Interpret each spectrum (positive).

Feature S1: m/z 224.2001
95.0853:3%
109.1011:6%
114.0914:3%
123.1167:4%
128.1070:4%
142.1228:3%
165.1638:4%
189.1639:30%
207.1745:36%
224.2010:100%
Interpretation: A weak lead: FA 14:2 amide, C14H25NO, [M+H]+. Confidence 0.75. Eluted at 1281 s.
Fragment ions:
- 224.2010 precursor
- 207.1745 C14H23O+ loss of NH3
- 189.1639 C14H21+ loss of H2O + NH3
- 165.1638 C12H21+ loss of C2H5NO
- 142.1228 C8H16NO+ loss of C6H10
- 128.1070 C7H14NO+ loss of C7H12
- 123.1167 C9H15+ loss of C5H11NO
- 114.0914 C6H12NO+ loss of C8H14
- 109.1011 C8H13+ loss of C6H13NO
- 95.0853 C7H11+ loss of C7H15NO

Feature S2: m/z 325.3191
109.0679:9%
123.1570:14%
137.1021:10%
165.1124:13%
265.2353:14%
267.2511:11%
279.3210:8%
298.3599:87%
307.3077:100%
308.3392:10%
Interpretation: Tentative composition C20H41N2O+. A better scan would help confirm this. Much of the strong signal is not assigned to this ion. Eluted at 1305 s.

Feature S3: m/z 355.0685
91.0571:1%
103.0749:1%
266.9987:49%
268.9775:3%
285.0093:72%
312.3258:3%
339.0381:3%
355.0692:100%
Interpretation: Reads as siloxane background ion. Confidence 0.95. Eluted at 1309 s.

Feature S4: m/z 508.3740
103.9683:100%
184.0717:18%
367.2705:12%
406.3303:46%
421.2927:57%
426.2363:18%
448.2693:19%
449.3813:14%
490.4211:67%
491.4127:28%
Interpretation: Tentative composition C26H55NO6P+. Eluted at 1313 s.

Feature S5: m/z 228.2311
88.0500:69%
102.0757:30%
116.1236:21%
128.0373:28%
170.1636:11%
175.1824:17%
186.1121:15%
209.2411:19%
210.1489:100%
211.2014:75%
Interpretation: Tentative composition C14H30NO+. Much of the strong signal is not assigned to this ion. Eluted at 1315 s.

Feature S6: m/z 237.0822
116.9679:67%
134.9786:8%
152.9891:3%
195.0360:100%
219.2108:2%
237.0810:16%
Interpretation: Probably not a sample metabolite as such: calcium adduct ion, CaC8H21O3S+. Confidence 0.93. Eluted at 1316 s.

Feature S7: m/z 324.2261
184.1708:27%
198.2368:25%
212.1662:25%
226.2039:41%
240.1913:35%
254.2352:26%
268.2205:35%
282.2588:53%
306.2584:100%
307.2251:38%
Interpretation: Formula: undetermined. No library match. Eluted at 1320 s.

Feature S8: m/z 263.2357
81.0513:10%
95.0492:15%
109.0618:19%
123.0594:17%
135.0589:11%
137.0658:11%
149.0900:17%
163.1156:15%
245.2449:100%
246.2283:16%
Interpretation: Ion formula C18H31O+; adduct and structure open. A better scan would help confirm this. Much of the strong signal is not assigned to this ion. Eluted at 1323 s.

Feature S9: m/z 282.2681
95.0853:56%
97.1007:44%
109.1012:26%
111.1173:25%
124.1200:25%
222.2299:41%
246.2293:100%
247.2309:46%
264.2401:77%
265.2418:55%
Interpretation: Neutral losses: NH3 to 265.2418. Formula: undetermined. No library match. Eluted at 1324 s.

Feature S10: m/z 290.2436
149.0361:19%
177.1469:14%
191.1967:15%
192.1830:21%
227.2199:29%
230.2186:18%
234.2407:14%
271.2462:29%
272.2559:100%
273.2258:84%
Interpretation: Ion formula C17H33NNaO+; adduct and structure open. This ion alone may not settle the call. Much of the strong signal is not assigned to this ion. Eluted at 1326 s.

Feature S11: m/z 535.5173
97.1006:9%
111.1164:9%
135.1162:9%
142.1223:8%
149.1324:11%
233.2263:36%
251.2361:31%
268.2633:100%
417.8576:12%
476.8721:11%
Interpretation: Tentative composition C34H67N2O2+. Confidence 0.81. Eluted at 1327 s.
Fragment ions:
- 268.2633 C17H34NO+
- 251.2361 C17H31O+
- 233.2263 C17H29+
- 149.1324 C11H17+
- 142.1223 C8H16NO+
- 135.1162 C10H15+
- 111.1164 C8H15+
- 97.1006 C7H13+

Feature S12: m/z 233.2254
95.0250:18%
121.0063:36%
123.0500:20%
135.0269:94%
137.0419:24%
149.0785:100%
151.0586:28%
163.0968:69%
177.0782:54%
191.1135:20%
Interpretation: Ion formula C17H29+; adduct and structure open. A better scan would help confirm this. Much of the strong signal is not assigned to this ion. Eluted at 1330 s.

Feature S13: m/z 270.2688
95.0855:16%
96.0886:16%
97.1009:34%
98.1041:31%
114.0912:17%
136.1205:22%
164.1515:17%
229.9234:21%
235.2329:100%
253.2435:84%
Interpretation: Neutral losses: NH3 to 253.2435, H2O + NH3 to 235.2329. Formula: undetermined. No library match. Eluted at 1332 s.

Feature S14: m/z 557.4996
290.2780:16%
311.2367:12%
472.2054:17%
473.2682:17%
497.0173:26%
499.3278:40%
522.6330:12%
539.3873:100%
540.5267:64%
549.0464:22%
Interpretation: Ion formula C34H66N2NaO2+; adduct and structure open. This ion alone may not settle the call. Much of the strong signal is not assigned to this ion. Eluted at 1340 s.

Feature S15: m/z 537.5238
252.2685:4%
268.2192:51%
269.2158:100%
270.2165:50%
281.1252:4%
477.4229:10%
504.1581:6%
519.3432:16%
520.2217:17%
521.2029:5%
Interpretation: Tentative composition C34H67N2O2+. What was isolated is the M+2 isotope of that ion. Eluted at 1342 s.

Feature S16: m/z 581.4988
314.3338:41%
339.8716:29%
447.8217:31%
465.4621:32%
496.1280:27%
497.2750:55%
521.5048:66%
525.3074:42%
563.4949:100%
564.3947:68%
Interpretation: Tentative composition C36H66N2NaO2+. This ion alone may not settle the call. Eluted at 1345 s.

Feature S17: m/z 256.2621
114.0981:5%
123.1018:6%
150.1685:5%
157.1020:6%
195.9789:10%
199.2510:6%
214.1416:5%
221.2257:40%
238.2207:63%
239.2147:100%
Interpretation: Tentative composition C16H34NO+. Much of the strong signal is not assigned to this ion. Eluted at 1348 s.

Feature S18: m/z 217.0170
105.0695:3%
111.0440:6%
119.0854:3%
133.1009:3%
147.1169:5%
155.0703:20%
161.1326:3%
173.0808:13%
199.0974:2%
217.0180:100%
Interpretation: Fragments with one fitting formula: 111.0440 C6H7O2+. Formula: undetermined. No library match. Eluted at 1348 s.

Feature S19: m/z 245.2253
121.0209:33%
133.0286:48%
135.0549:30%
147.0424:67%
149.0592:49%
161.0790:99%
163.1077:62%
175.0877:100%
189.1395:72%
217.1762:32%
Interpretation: Ion formula C18H29+; adduct and structure open. A better scan would help confirm this. Much of the strong signal is not assigned to this ion. Eluted at 1352 s.

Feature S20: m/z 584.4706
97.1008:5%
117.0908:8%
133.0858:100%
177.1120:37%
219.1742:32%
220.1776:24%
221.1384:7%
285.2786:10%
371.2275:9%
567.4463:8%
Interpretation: C30H66NO9+; most likely C30H62O9 as [M+NH4]+. No structure assigned. Likely class: Organooxygen compounds. Confidence 0.82. Eluted at 1352 s.
Fragment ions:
- 567.4463 C30H63O9+ loss of NH3
- 371.2275 C16H35O9+
- 285.2786 C18H37O2+
- 221.1384 C10H21O5+
- 219.1742 C15H23O+
- 177.1120 C8H17O4+
- 133.0858 C6H13O3+
- 117.0908 C6H13O2+
- 97.1008 C7H13+
Possible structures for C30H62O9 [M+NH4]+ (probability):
- CCCCCCCCCCCCCCOCCOCCOCCOCCOCCOCCOCCOCCO (0.50)
- not listed (0.50)

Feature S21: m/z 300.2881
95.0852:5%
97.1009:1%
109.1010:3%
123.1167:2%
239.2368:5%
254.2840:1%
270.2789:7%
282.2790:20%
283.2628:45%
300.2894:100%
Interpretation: [M+H]+ of C18H37NO2; probably Palmitoylethanolamide, CCCCCCCCCCCCCCCC(=O)NCCO or a near isomer. Likely class: Organonitrogen compounds. Confidence 0.74. Eluted at 1353 s.
Fragment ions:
- 300.2894 precursor
- 283.2628 C18H35O2+ loss of NH3
- 282.2790 C18H36NO+ loss of H2O
- 270.2789 C17H36NO+ loss of CH2O
- 239.2368 C16H31O+ loss of C2H7NO
- 123.1167 C9H15+ loss of C9H23NO2
- 109.1010 C8H13+ loss of C10H25NO2
- 95.0852 C7H11+
Possible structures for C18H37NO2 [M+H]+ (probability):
- Palmitoylethanolamide, CCCCCCCCCCCCCCCC(=O)NCCO (0.74)
- 2-aminoethyl hexadecanoate, CCCCCCCCCCCCCCCC(=O)OCCN (0.04)
- not listed (0.22)

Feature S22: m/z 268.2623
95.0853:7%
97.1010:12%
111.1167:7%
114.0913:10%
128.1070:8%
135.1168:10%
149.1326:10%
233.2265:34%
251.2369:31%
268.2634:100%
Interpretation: A weak lead: FA 17:1 amide, C17H33NO, [M+H]+. Confidence 0.58. Eluted at 1359 s.
Fragment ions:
- 268.2634 precursor
- 251.2369 C17H31O+ loss of NH3
- 233.2265 C17H29+ loss of H2O + NH3
- 135.1168 C10H15+ loss of C7H19NO
- 128.1070 C7H14NO+ loss of C10H20
- 114.0913 C6H12NO+ loss of C11H22
- 111.1167 C8H15+ loss of C9H19NO
- 97.1010 C7H13+ loss of C10H21NO
- 95.0853 C7H11+ loss of C10H23NO

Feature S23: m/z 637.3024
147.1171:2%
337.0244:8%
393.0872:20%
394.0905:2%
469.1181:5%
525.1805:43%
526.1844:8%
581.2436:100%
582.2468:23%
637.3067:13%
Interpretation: Tentative composition C33H51O8P2+. Confidence 0.58. Eluted at 1360 s.
Fragment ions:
- 637.3067 precursor
- 581.2436 C29H43O8P2+ loss of C4H8
- 525.1805 C25H35O8P2+ loss of C8H16
- 469.1181 C21H27O8P2+ loss of C12H24
- 393.0872 C15H23O8P2+
Possible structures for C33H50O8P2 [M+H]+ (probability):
- CC(C)(C)c1ccc(OP2(=O)OCC3(CO2)COP(=O)(Oc2ccc(C(C)(C)C)cc2C(C)(C)C)OC3)c(C(C)(C)C)c1 (0.29)
- not listed (0.71)

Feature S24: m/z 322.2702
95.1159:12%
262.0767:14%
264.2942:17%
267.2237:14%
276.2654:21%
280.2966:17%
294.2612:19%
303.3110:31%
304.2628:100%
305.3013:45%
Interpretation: Ion formula C18H37NNaO2+; adduct and structure open. This ion alone may not settle the call. Eluted at 1365 s.

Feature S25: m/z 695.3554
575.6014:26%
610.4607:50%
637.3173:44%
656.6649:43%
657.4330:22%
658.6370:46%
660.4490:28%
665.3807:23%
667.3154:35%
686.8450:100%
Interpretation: Tentative composition C35H57N2O8P2+. This ion alone may not settle the call. Much of the strong signal is not assigned to this ion. Eluted at 1367 s.

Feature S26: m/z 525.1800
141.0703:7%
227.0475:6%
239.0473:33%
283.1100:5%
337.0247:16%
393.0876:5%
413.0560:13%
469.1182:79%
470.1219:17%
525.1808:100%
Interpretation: C25H35O8P2+; most likely C25H34O8P2 as [M+H]+. No structure assigned. Confidence 0.75. Eluted at 1380 s.
Fragment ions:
- 525.1808 precursor
- 469.1182 C21H27O8P2+ loss of C4H8
- 413.0560 C17H19O8P2+ loss of C8H16
- 337.0247 C11H15O8P2+ loss of C14H20
- 283.1100 C14H20O4P+
- 239.0473 C11H12O4P+
- 227.0475 C10H12O4P+
- 141.0703 C11H9+
Possible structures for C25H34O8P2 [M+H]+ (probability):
- CC(C)(C)c1ccc(OP2(=O)OCC3(CO2)COP(=O)(Oc2ccc(C(C)(C)C)cc2)OC3)cc1 (in silico) (0.12)
- CC(C)(C)c1ccccc1OP1(=O)OCC2(CO1)COP(=O)(Oc1ccccc1C(C)(C)C)OC2 (in silico) (0.05)
- not listed (0.83)

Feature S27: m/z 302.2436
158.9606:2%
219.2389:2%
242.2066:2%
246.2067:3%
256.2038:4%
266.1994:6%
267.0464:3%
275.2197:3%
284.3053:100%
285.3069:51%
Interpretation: Ion formula C18H33NNaO+; adduct and structure open. This ion alone may not settle the call. Much of the strong signal is not assigned to this ion. Eluted at 1384 s.

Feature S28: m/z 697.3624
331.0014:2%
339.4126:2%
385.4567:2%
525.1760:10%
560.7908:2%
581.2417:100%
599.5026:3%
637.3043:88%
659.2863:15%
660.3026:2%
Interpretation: Formula candidates: C32H57O16+ 0.32. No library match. Eluted at 1385 s.

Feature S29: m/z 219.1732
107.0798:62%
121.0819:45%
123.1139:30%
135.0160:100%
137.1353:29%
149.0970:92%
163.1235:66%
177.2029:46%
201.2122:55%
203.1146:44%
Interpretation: Fragments with one fitting formula: 163.1235 C10H15N2+. Formula: undetermined. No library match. Eluted at 1387 s.

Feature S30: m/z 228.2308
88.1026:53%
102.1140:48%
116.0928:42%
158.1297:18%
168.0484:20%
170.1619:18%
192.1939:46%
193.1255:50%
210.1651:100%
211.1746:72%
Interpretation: Tentative composition C14H30NO+. A better scan would help confirm this. Much of the strong signal is not assigned to this ion. Eluted at 1392 s.

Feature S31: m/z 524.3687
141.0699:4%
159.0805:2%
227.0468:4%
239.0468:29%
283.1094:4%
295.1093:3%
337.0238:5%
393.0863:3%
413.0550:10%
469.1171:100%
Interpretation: Ion formula C26H55NO7P+; adduct and structure open. Much of the strong signal is not assigned to this ion. Eluted at 1400 s.

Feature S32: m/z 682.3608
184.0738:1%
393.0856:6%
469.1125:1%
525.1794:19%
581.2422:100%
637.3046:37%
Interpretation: Neutral losses: C2H7N to 637.3046. Formula candidates: C44H48N3O4+ 0.09. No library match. Eluted at 1404 s.

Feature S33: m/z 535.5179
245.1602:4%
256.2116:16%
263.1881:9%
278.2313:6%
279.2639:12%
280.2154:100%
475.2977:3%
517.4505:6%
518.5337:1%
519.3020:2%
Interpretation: Formula candidates: C34H67N2O2+ 0.14. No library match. Eluted at 1406 s.

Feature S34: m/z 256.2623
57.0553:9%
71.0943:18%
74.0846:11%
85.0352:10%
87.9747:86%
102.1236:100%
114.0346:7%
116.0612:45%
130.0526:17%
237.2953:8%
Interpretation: Tentative composition C16H34NO+. A better scan would help confirm this. Much of the strong signal is not assigned to this ion. Eluted at 1409 s.

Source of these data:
Source: Homo sapiens
Acquired on: LTQ Orbitrap Velos
Preparation in this study: MPLEx chloroform/methanol extraction; lipid (organic) phase dried and analysed by LC-MS/MS in positive mode on an LTQ Orbitrap Velos.
Run details: material: Calu-3 2B4 cells; time: 12 hours; method: lipidomics, positive mode; treatment: MERS-CoV delta16 mutant infection
Title: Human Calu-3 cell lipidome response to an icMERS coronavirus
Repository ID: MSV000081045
